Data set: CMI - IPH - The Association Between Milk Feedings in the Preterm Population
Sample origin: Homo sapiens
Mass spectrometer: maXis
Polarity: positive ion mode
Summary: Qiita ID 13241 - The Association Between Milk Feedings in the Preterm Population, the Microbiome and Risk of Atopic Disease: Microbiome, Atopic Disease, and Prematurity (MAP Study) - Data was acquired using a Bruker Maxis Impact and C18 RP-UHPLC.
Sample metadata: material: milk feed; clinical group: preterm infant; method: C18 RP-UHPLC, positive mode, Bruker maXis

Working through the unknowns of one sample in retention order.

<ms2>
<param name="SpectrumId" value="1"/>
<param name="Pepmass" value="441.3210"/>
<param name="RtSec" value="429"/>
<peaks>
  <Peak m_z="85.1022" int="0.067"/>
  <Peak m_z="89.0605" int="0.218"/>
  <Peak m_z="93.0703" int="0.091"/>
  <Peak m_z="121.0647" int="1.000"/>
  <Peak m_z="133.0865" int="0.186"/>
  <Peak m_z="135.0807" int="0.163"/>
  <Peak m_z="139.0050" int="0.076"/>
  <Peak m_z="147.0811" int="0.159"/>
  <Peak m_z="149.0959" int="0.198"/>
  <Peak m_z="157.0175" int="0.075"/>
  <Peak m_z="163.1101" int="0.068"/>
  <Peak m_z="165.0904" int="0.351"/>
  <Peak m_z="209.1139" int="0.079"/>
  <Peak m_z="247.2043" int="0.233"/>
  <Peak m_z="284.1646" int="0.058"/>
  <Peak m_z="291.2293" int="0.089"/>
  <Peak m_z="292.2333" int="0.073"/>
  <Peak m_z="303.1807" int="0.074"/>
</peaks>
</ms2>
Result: [M+H]+ of C25H44O6; a weak lead is CCCCCCCCCc1ccc(OCCOCCOCCOCCOCCO)cc1 or something close to it. (p = 0.52).
Possible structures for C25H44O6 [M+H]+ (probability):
- CCCCCCCCCc1ccc(OCCOCCOCCOCCOCCO)cc1 21%
- CCCCCCC(C)(C)c1ccc(OCCOCCOCCOCCOCCO)cc1 9%
- CCC(C)CCC(CC)c1ccc(OCCOCCOCCOCCOCCO)cc1 4%
- something else 66%
Peaks:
- 93.0703 C7H9+
- 121.0647 C8H9O+
- 135.0807 C9H11O+
- 147.0811 C10H11O+
- 149.0959 C10H13O+
- 165.0904 C10H13O2+
- 303.1807 C15H27O6+ (C10H18 lost)

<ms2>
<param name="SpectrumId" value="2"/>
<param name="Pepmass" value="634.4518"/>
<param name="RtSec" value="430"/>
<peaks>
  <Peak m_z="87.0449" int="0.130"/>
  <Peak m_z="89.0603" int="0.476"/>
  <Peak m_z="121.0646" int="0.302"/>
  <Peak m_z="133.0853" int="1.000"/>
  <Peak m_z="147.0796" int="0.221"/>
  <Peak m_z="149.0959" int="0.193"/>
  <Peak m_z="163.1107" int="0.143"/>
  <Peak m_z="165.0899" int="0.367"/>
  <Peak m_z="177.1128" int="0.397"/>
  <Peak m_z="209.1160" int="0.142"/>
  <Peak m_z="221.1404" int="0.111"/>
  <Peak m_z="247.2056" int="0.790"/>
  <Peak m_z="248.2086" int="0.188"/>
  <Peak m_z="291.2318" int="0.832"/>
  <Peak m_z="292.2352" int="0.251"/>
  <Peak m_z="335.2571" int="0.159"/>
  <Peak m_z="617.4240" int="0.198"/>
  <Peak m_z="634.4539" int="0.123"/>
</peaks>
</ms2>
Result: Tentatively Nonoxynol-9, CCCCCCCCCc1ccc(OCCOCCOCCOCCOCCOCCOCCOCCOCCO)cc1 (C33H60O10, [M+NH4]+). (p = 0.53).
Possible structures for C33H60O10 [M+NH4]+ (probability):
- Nonoxynol-9, CCCCCCCCCc1ccc(OCCOCCOCCOCCOCCOCCOCCOCCOCCO)cc1 53%
- CCC(C)CCC(CC)c1ccc(OCCOCCOCCOCCOCCOCCOCCOCCOCCO)cc1 7%
- CCC(C)CC(C)(CC)c1ccc(OCCOCCOCCOCCOCCOCCOCCOCCOCCO)cc1 6%
- CCCCCCC(C)(C)c1ccc(OCCOCCOCCOCCOCCOCCOCCOCCOCCO)cc1 5%
- something else 29%
Peaks:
- 87.0449 C4H7O2+
- 89.0603 C4H9O2+
- 121.0646 C8H9O+
- 133.0853 C6H13O3+
- 147.0796 C10H11O+
- 149.0959 C10H13O+
- 163.1107 C11H15O+
- 177.1128 C8H17O4+
- 221.1404 C13H19NO2+•
- 247.2056 C17H27O+
- 291.2318 C19H31O2+
- 335.2571 C21H35O3+
- 617.4240 C33H61O10+ (NH3 lost)
- 634.4539 C33H64NO10+ (precursor)

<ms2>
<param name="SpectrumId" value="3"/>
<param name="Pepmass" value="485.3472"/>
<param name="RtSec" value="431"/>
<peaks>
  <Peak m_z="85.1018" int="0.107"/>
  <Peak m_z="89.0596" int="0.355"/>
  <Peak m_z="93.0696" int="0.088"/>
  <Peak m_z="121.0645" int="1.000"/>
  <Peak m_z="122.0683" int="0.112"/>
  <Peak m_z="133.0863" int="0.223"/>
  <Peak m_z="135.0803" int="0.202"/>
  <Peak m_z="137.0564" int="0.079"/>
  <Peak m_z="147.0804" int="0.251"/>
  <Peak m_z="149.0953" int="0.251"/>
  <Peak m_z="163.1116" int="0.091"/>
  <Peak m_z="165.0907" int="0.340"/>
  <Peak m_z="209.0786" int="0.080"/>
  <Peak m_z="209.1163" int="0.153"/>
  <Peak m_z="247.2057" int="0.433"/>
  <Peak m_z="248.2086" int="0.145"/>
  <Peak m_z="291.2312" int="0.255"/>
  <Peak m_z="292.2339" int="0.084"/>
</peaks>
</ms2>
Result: [M+H]+ of C27H48O7; a weak lead is CCCCCCCCCc1ccc(OCCOCCOCCOCCOCCOCCO)cc1 or something close to it. (p = 0.51).
Possible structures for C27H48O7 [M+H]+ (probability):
- CCCCCCCCCc1ccc(OCCOCCOCCOCCOCCOCCO)cc1 11%
- CCCCCCC(C)(C)c1ccc(OCCOCCOCCOCCOCCOCCO)cc1 11%
- something else 78%
Peaks:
- 85.1018 C6H13+
- 93.0696 C7H9+
- 121.0645 C8H9O+
- 135.0803 C9H11O+
- 147.0804 C10H11O+
- 149.0953 C10H13O+
- 163.1116 C11H15O+
- 165.0907 C10H13O2+
- 209.1163 C12H17O3+
- 247.2057 C17H27O+
- 291.2312 C19H31O2+ (C8H18O5 lost)

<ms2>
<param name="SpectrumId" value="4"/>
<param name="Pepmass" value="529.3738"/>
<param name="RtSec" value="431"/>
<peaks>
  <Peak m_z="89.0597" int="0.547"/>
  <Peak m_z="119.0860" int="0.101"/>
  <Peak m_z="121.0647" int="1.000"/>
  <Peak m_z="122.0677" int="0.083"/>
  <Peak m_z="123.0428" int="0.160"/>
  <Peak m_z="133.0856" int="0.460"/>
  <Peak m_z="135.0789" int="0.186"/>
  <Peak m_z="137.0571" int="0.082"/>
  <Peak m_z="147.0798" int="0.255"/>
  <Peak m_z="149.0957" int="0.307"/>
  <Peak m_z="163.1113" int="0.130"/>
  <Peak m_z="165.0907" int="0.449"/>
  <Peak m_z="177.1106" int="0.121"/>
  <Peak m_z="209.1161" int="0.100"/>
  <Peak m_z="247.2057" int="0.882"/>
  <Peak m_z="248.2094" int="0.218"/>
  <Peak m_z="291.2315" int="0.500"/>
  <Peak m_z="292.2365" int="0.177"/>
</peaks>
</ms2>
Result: Likely formula C29H52O8 ([M+H]+, ion C29H53O8+). (p = 0.90).
Possible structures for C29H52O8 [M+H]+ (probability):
- CCCCCCCCCc1ccc(OCCOCCOCCOCCOCCOCCOCCO)cc1 38%
- CCCCCCC(C)(C)c1ccc(OCCOCCOCCOCCOCCOCCOCCO)cc1 7%
- CCCCCCCCCc1ccccc1OCCOCCOCCOCCOCCOCCOCCO 5%
- something else 50%
Peaks:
- 119.0860 C9H11+
- 121.0647 C8H9O+
- 147.0798 C10H11O+
- 149.0957 C10H13O+
- 163.1113 C11H15O+
- 165.0907 C10H13O2+
- 247.2057 C17H27O+
- 291.2315 C19H31O2+

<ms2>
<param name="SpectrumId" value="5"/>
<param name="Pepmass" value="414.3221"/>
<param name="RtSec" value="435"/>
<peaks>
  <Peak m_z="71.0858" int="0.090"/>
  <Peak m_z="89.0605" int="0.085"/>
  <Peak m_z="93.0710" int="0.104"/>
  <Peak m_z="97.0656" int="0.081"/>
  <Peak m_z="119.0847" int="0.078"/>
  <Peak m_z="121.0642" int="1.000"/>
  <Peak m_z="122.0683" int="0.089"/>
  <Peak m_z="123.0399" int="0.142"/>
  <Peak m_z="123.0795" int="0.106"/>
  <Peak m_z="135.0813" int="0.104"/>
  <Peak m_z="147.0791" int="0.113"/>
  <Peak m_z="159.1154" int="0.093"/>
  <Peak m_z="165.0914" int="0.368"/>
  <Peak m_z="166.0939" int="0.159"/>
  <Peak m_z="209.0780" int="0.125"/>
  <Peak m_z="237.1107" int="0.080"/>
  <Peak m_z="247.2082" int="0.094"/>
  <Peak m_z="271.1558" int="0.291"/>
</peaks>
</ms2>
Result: Low-mass fragments fit 165.0914 C10H13O2+, 71.0858 C5H11+. Formula: undetermined. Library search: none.
